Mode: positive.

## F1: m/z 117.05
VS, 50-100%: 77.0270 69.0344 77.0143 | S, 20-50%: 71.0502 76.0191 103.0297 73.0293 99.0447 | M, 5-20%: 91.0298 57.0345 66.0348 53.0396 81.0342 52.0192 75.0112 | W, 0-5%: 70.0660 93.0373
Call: By mass alone: 53.0396 C4H5+. Retention 17.3 min. Collision energy 30.

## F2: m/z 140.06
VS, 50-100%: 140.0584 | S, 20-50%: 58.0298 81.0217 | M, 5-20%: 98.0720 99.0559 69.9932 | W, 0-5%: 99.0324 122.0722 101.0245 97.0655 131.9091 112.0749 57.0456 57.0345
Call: By mass alone: 99.0559 C4H7N2O+. Retention 17.3 min. Collision energy 30.

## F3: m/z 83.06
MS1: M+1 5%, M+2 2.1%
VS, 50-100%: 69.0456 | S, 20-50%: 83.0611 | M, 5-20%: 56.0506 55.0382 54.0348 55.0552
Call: By mass alone: 69.0456 C3H5N2+, 56.0506 C3H6N+, 55.0552 C4H7+, 54.0348 C3H4N+. Retention 17.3 min. Collision energy 30.

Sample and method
Sample origin: Zea mays
Mass spectrometer: Thermo Q Exactive Orbitrap
Material: Maize kernel
Treatment: control temperature (normal day / normal night)
Method: positive mode
Time: 16 days after pollination
Sample: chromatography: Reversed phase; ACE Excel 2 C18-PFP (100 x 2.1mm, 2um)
Data set: 2014 Biotron Experiment Metabolites
